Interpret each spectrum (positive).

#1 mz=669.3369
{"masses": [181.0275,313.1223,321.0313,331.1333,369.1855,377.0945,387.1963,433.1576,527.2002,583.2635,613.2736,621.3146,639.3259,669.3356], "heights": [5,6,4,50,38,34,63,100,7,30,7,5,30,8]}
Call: Mass differences fit CH2O to 639.3259. Formula candidates: C34H55O9P2+ (100% of fragment height). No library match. Retention time: 30.3 min.

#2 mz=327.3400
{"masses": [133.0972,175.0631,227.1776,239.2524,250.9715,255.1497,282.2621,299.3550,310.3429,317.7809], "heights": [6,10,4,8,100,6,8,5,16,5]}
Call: Tentative composition C20H43N2O+. This scan alone may not settle the call. Much of the strong signal is not assigned to this ion. Retention time: 32.3 min.

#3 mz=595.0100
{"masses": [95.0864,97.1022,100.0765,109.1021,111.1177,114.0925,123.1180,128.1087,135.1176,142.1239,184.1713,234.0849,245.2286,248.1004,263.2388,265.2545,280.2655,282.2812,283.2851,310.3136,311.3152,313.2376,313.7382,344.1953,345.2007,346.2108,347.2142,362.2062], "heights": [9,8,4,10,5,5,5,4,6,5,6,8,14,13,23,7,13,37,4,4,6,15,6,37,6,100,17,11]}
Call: Fragments with one fitting formula: 142.1239 C8H16NO+, 135.1176 C10H15+, 123.1180 C9H15+, 109.1021 C8H13+, 97.1022 C7H13+, 95.0864 C7H11+. No confident formula. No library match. Retention time: 32.4 min.

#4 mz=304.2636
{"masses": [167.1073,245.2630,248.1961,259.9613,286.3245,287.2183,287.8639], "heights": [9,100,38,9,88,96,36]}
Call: Tentative composition C18H35NNaO+. This ion alone may not settle the call. Retention time: 31.2 min.

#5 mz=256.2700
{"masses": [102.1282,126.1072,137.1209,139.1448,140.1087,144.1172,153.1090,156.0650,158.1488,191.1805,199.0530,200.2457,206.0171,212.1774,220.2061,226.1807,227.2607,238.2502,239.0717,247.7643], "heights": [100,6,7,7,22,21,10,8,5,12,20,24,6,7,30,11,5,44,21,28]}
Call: No confident formula. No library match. Retention time: 32.5 min.

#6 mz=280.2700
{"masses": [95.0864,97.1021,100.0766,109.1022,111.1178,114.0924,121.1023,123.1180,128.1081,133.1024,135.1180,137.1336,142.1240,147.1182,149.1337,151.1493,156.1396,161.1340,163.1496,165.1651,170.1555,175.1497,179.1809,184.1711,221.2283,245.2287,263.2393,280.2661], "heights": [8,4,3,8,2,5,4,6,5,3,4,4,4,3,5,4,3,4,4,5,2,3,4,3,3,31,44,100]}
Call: No confident formula. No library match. Retention time: 31.4 min.

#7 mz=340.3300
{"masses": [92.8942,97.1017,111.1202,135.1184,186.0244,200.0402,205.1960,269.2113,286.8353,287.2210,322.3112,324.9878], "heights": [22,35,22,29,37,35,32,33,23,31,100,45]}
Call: Fragments with one fitting formula: 135.1184 C10H15+, 97.1017 C7H13+. No confident formula. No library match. Retention time: 33.6 min.

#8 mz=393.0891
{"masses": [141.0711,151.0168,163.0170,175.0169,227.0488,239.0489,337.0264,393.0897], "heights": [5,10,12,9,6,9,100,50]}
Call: Mass differences fit C4H8 to 337.0264. Fragments with one fitting formula: 141.0711 C11H9+. No confident formula. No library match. Retention time: 31.2 min.

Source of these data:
Organism: Mus musculus
Mass spectrometer: LTQ Orbitrap Velos
Preparation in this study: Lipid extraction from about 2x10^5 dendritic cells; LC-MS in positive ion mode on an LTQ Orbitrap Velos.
Sample metadata: time: 4 h; treatment: mock inoculum; material: dendritic cells; method: lipidomics, positive mode, LTQ Orbitrap Velos
Dataset: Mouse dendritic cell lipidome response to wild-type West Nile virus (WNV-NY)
Keywords: omics, proteomics, West Nile virus
Repository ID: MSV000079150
